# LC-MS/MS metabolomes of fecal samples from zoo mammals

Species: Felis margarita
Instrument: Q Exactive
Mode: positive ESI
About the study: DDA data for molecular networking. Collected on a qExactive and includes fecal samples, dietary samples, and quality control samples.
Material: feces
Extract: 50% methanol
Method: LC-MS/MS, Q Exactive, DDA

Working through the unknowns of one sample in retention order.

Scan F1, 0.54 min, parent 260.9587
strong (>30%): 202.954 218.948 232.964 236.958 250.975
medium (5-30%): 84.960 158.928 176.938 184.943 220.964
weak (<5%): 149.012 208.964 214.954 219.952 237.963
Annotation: Likely inorganic or metal-containing ion. Confidence 0.80.

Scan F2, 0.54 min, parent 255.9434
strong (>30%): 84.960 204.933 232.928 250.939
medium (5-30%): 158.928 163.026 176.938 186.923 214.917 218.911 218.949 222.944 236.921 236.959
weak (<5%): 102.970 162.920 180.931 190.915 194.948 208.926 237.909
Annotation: Likely inorganic or metal-containing ion. Confidence 0.80.

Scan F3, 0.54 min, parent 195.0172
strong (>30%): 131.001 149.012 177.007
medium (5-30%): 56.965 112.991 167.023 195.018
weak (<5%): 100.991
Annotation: Likely metal adduct ion. Confidence 0.89.

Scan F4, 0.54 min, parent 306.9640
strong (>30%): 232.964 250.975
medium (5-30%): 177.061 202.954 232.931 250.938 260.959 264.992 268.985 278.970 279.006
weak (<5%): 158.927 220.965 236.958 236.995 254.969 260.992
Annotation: Likely inorganic or metal-containing ion. Confidence 0.80.

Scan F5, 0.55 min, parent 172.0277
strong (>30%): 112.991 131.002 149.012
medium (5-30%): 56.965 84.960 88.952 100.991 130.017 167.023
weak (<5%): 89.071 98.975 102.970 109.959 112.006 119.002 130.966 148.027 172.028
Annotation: Reads as calcium adduct ion (CaC5H10NO3+). Confidence 0.83.

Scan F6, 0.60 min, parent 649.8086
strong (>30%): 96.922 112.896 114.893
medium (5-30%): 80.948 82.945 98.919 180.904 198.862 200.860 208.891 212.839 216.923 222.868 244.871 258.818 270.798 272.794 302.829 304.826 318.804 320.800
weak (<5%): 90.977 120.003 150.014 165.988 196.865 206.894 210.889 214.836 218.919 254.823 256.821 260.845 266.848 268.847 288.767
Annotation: Likely inorganic or metal-containing ion. Confidence 0.80.

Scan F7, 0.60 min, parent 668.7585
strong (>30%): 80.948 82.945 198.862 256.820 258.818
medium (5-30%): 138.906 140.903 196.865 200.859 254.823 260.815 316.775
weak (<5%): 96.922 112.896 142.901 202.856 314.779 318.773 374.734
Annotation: Likely inorganic or metal-containing ion. Confidence 0.65.

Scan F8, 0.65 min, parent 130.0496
strong (>30%): 84.044 [C4H6NO+]
medium (5-30%): 113.000 130.050 [C5H8NO3+ precursor]
Annotation: C5H8NO3+; most likely C5H7NO3 as [M+H]+. No structure assigned. Confidence 0.85.
Possible structures for C5H7NO3 [M+H]+ (probability): Pyroglutamic acid, O=C1CCC(C(=O)O)N1 38%; 4-Oxoproline, O=C1CNC(C(=O)O)C1 7%; 2-methylidene-1,3-oxazolidine-4-carboxylic acid, C=C1NC(C(=O)O)CO1 6%; none of these 49%
